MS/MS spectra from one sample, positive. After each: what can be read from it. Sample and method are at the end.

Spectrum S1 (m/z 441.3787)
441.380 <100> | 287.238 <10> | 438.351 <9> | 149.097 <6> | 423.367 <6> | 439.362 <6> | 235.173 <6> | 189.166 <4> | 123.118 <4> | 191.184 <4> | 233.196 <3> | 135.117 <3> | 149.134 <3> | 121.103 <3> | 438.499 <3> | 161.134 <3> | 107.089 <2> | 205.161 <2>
Precursor loses H2O to 423.367. Fragments with one fitting formula: 149.134 C11H17+, 123.118 C9H15+, 121.103 C9H13+. Retention 8.9 min.

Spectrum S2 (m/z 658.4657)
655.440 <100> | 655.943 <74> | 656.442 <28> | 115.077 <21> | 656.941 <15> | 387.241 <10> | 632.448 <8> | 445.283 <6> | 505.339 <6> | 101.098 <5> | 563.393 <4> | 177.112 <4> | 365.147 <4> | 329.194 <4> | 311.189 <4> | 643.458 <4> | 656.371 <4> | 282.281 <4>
Fragments with one fitting formula: 115.077 C6H11O2+, 101.098 C6H13O+. Retention 9.0 min.

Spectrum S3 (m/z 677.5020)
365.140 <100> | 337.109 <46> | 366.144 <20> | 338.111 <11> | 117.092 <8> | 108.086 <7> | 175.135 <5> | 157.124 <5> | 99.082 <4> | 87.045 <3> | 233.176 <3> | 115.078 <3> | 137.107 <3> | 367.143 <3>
Best ion formula, uncertain: C37H70N2NaO7+. This scan alone may not settle the call. Retention 9.0 min.

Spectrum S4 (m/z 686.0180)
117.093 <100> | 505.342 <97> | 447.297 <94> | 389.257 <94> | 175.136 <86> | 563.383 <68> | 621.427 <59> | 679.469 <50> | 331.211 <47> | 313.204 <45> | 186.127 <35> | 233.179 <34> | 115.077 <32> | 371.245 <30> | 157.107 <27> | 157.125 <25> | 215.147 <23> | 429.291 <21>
Fragments with one fitting formula: 117.093 C6H13O2+, 115.077 C6H11O2+. Retention 9.0 min.

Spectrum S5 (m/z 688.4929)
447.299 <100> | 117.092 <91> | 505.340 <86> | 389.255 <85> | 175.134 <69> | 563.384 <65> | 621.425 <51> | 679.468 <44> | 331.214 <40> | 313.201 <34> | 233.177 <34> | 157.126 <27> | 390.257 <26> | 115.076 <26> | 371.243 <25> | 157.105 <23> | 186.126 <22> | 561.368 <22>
Best ion formula, uncertain: C37H70NO10+. This ion alone may not settle the call. Confidence 0.60. Retention 9.0 min.
Assigned peaks: 115.076 C6H11O2+ | 117.092 C6H13O2+ | 175.134 C9H19O3+ | 186.126 C13H16N+ | 313.201 C17H29O5+ | 331.214 C17H31O6+ | 371.243 C20H35O6+ | 389.255 C20H37O7+ | 447.299 C23H43O8+ | 505.340 C26H49O9+ | 561.368 C29H53O10+ | 563.384 C29H55O10+

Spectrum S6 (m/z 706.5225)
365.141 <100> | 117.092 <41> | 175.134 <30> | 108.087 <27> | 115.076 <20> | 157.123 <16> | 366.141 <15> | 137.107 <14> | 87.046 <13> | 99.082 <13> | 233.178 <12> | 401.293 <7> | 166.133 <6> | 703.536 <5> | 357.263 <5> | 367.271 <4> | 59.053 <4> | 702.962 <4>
Best ion formula, uncertain: C41H73NO6P+. This ion alone may not settle the call. Retention 9.2 min.

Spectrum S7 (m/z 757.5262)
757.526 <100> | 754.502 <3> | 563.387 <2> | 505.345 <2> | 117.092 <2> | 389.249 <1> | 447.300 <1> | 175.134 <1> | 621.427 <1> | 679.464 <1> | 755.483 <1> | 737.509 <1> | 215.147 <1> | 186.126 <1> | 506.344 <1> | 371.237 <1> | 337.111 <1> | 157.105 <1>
Best ion formula, uncertain: C42H75N2NaO6P+. This ion alone may not settle the call. Confidence 0.87. Retention 9.4 min.
Assigned peaks: 117.092 C6H13O2+ | 175.134 C9H19O3+ | 757.526 C42H75N2NaO6P+ (precursor)

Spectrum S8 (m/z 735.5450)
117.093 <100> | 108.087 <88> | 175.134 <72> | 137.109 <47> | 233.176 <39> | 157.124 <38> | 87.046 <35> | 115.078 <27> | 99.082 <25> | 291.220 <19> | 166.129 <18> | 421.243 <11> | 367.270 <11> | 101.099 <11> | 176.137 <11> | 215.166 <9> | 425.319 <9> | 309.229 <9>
Best ion formula, uncertain: C42H76N2O6P+. This scan alone may not settle the call. Confidence 0.78. Retention 9.4 min.
Assigned peaks: 87.046 C4H7O2+ | 99.082 C6H11O+ | 117.093 C6H13O2+ | 157.124 C9H17O2+ | 175.134 C9H19O3+ | 367.270 C17H40N2O4P+ | 421.243 C19H38N2O6P+

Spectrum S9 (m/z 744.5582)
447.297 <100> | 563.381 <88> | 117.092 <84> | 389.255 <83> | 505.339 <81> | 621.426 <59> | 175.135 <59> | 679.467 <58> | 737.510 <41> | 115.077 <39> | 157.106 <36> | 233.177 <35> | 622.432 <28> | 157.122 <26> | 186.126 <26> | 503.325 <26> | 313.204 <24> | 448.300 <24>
Best ion formula, uncertain: C41H79NO8P+. This scan alone may not settle the call. Retention 9.4 min.

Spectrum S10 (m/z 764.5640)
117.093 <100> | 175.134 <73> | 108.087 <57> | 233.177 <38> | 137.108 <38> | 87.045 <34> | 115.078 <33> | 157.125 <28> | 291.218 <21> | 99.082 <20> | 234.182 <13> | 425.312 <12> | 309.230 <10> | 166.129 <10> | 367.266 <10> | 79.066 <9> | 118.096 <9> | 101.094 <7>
Best ion formula, uncertain: C44H79NO7P+. This scan alone may not settle the call. Confidence 0.66. Retention 9.6 min.
Assigned peaks: 87.045 C4H7O2+ | 99.082 C6H11O+ | 101.094 C6H13O+ | 117.093 C6H13O2+ | 175.134 C9H19O3+ | 233.177 C12H25O4+

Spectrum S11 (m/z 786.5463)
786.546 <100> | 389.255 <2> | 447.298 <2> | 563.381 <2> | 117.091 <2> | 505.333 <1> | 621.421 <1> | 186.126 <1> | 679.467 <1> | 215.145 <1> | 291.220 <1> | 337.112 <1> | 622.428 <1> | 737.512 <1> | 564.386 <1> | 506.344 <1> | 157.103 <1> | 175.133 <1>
Best ion formula, uncertain: C44H78NNaO7P+. This ion alone may not settle the call. Confidence 0.70. Retention 9.6 min.
Assigned peaks: 117.091 C6H13O2+ | 157.103 C12H13+ | 175.133 C9H19O3+ | 186.126 C11H17NNa+ | 215.145 C15H19O+ | 786.546 C44H78NNaO7P+ (precursor)

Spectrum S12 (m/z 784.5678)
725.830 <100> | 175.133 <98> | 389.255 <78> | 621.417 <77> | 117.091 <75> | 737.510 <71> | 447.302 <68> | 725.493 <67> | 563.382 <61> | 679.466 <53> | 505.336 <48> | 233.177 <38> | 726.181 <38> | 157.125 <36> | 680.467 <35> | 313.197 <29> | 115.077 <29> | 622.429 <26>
Best ion formula, uncertain: C44H83NO6PS+. This scan alone may not settle the call. Confidence 0.51. Retention 9.6 min.
Assigned peaks: 115.077 C6H11O2+ | 117.091 C6H13O2+ | 175.133 C9H19O3+ | 389.255 C24H37O2S+ | 725.493 C41H74O6PS+ (C3H9N lost)
Ranked candidates for C44H83NO6PS [M]+: 0.27 arachidonoyl monothiophosphatidylcholine, CCCCCC=CCC=CCC=CCC=CCCCC(=O)SC(COCCCCCCCCCCCCCCCC)COP(=O)(O)OCC[N+](C)(C)C | 0.73 not listed

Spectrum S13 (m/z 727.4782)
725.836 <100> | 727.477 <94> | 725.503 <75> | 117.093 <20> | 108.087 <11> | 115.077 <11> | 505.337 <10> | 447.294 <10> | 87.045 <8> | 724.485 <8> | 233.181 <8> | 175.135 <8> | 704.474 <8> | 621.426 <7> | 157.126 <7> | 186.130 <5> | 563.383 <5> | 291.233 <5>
Fragments with one fitting formula: 117.093 C6H13O2+, 87.045 C4H7O2+. Retention 9.6 min.

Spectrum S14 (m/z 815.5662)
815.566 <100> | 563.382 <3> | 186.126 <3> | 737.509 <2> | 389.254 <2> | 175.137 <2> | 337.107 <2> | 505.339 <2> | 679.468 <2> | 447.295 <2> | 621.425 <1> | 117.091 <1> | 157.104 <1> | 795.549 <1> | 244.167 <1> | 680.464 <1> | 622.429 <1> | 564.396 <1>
Best ion formula, uncertain: C46H81NaO8P+. This ion alone may not settle the call. Confidence 0.51. Retention 9.8 min.
Assigned peaks: 117.091 C6H13O2+ | 505.339 C28H51NaO4P+ | 737.509 C40H75NaO8P+ (C6H6 lost) | 815.566 C46H81NaO8P+ (precursor)

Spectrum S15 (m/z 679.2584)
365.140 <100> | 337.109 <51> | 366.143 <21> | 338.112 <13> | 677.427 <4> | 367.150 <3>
Tentative formulas, best first: C33H43O15+ (score 0.37, explains 94%); C31H44NaO15+ (score 0.10, explains 94%). Retention 9.8 min.

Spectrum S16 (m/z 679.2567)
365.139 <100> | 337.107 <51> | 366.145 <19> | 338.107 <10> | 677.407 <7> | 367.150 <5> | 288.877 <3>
Tentative formulas, best first: C33H43O15+ (score 0.31, explains 86%); C40H39O10+ (score 0.08, explains 86%). Retention 10.3 min.

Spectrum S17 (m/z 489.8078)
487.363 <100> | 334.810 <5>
Reads as inorganic or metal-containing ion. This scan alone may not settle the call. Confidence 0.76. Retention 10.5 min.

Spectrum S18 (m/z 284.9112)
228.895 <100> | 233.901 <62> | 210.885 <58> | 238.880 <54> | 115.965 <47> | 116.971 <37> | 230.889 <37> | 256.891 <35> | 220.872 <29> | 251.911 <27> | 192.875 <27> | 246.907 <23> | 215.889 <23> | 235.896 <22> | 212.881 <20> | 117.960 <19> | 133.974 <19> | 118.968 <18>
Reads as inorganic or metal-containing ion. Confidence 0.80. Retention 10.6 min.

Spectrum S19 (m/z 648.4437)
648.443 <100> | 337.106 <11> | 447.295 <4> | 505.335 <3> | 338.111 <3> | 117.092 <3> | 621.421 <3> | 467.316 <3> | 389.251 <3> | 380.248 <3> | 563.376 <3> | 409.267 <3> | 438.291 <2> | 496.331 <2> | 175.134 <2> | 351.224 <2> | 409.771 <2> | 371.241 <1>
Tentative formulas, best first: C37H62NO8+ (score 0.09, explains 87%). Retention 10.9 min.

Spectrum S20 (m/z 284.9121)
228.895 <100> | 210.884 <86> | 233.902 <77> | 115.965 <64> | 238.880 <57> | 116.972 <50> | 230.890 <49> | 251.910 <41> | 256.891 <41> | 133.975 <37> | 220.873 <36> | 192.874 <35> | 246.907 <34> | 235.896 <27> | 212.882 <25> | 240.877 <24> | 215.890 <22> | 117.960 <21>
Reads as inorganic or metal-containing ion. Confidence 0.80. Retention 11.2 min.

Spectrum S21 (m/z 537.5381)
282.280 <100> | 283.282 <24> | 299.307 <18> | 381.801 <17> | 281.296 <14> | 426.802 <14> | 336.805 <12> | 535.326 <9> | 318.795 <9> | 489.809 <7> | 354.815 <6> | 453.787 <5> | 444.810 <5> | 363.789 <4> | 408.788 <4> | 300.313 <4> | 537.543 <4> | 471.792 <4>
[M+H]+ of C34H68N2O2; a weak lead is N-[2-(hexadecanoylamino)ethyl]hexadecanamide, CCCCCCCCCCCCCCCC(=O)NCCNC(=O)CCCCCCCCCCCCCCC or something close to it. Confidence 0.66. Retention 11.3 min.
Assigned peaks: 281.296 C18H37N2+ | 282.280 C18H36NO+ | 299.307 C18H39N2O+ | 537.543 C34H69N2O2+ (precursor)
Ranked candidates for C34H68N2O2 [M+H]+: 0.66 N-[2-(hexadecanoylamino)ethyl]hexadecanamide, CCCCCCCCCCCCCCCC(=O)NCCNC(=O)CCCCCCCCCCCCCCC | 0.34 not listed

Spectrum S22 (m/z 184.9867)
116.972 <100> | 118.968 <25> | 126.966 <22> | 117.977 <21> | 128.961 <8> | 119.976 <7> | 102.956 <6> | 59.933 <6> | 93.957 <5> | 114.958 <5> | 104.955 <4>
Reads as inorganic or metal-containing ion. Confidence 0.80. Retention 11.5 min.

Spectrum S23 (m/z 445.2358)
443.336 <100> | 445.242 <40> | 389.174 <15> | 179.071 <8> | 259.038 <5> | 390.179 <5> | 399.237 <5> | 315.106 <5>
Best ion formula, uncertain: C20H39NaO7P+. This scan alone may not settle the call. Much of the strong signal is not assigned to this ion. Retention 11.6 min.

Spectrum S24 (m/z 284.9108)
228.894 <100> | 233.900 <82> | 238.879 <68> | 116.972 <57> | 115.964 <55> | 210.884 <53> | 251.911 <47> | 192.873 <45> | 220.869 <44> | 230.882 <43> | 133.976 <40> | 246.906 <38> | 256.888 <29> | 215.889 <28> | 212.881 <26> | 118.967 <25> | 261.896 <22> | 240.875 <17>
Reads as inorganic or metal-containing ion. Confidence 0.80. Retention 11.7 min.

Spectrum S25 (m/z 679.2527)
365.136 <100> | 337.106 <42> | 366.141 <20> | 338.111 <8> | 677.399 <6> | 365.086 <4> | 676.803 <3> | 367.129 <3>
Tentative formulas, best first: C40H39O10+ (score 0.12, explains 87%). Retention 12.0 min.

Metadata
Organism: Homo sapiens
Instrument: maXis
Study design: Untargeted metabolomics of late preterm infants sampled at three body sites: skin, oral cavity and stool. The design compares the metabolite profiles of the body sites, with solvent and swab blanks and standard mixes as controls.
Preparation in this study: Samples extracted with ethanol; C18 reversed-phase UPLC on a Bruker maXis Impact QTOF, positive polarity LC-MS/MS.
Clinical group: healthy late preterm infant
Method: C18 RP-UPLC maXis Impact positive mode
Material: skin swab
